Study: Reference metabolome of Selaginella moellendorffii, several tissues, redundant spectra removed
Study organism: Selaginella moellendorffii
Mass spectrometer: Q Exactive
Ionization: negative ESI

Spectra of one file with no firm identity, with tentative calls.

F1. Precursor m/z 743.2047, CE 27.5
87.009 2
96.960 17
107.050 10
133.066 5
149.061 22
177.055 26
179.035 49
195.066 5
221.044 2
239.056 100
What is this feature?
Tentative composition C32H39O20-.
Annotated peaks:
- 107.050 = C7H7O-
- 133.066 = C9H9O-
- 149.061 = C9H9O2-
- 177.055 = C10H9O3-
- 179.035 = C9H7O4-
- 195.066 = C10H11O4-
- 239.056 = C11H11O6-

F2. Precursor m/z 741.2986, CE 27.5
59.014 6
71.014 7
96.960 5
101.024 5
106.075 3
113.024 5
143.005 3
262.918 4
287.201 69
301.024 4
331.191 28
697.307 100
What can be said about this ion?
Tentative composition C35H49O17-.
Annotated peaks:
- 59.014 = C2H3O2-
- 71.014 = C3H3O2-
- 101.024 = C4H5O3-
- 113.024 = C5H5O3-
- 287.201 = C19H27O2-
- 331.191 = C20H27O4-
- 697.307 = C34H49O15- (loss of CO2)

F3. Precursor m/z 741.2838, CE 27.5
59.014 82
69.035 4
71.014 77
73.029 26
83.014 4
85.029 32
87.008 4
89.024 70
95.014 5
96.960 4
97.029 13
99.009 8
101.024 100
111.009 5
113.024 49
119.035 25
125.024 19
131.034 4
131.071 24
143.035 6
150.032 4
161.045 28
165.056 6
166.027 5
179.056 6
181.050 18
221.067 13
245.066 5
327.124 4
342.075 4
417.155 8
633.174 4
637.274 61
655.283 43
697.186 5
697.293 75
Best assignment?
Tentative composition C31H49O20-.
Annotated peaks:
- 59.014 = C2H3O2-
- 71.014 = C3H3O2-
- 73.029 = C3H5O2-
- 85.029 = C4H5O2-
- 87.008 = C3H3O3-
- 89.024 = C3H5O3-
- 95.014 = C5H3O2-
- 97.029 = C5H5O2-
- 99.009 = C4H3O3-
- 101.024 = C4H5O3-
- 111.009 = C5H3O3-
- 113.024 = C5H5O3-
- 119.035 = C4H7O4-
- 125.024 = C6H5O3-
- 131.071 = C6H11O3-
- 143.035 = C6H7O4-
- 161.045 = C6H9O5-
- 165.056 = C9H9O3-
- 179.056 = C6H11O6-
- 181.050 = C9H9O4-
- 221.067 = C8H13O7-
- 327.124 = C19H19O5-
- 637.274 = C28H45O16-
- 655.283 = C28H47O17- (loss of C3H2O3)
- 697.293 = C30H49O18- (loss of CO2)
Possible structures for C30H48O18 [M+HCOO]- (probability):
- 10% Rehmaglutoside K, CC1(O)CC(O)C2C=COC(OC3OC(COC4CC5C(O)CC(C)(O)C5C(OC5OC(CO)C(O)C(O)C5O)O4)C(O)C(O)C3O)C21
- 90% something else
